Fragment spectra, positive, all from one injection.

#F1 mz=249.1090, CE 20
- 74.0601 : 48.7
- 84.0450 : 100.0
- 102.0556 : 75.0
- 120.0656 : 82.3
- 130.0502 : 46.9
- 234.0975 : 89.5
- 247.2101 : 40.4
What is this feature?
[M+H]+ of C9H16N2O6, probably gamma-glutamylthreonine, CC(O)C(NC(=O)CCC(N)C(=O)O)C(=O)O. Likely class: Carboxylic acids and derivatives. (p = 0.73). It comes off at 10.6 min.
Ranked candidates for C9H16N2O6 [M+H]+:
  0.73 gamma-glutamylthreonine, CC(O)C(NC(=O)CCC(N)C(=O)O)C(=O)O
  0.27 other
Fragment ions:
  m/z 130.0502 C5H8NO3+ (piece *C(=O)CCC(N)C(=O)O)
  m/z 120.0656 C4H10NO3+ (piece *NC(C(=O)O)C(C)O)
  m/z 102.0556 C4H8NO2+ (piece *CCC(N)C(=O)O)
  m/z 84.0450 C4H6NO+
  m/z 74.0601 C3H8NO+

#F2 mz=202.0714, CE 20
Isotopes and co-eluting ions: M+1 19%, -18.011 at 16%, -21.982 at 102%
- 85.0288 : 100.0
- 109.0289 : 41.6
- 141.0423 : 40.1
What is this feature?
Tentative composition C8H12NO5+. (p = 0.65). It comes off at 10.6 min.
Fragment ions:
  m/z 109.0289 C6H5O2+ (loss of C2H7NO3)
  m/z 85.0288 C4H5O2+

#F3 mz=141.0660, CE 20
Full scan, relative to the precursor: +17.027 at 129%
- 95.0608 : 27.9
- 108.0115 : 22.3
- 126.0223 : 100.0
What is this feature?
Tentative composition C6H9N2O2+. Some main peaks are unassigned, so the spectrum may be mixed. It comes off at 10.5 min.

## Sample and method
Sample origin: Homo sapiens
Mass spectrometer: Bruker Impact II QqTOF
Material: serum
Clinical group: decompensated NAFLD-related cirrhosis
Method: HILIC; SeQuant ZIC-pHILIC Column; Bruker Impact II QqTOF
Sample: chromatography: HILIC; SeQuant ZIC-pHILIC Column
Title: Cirrhosis-related metabolomics study
Accession: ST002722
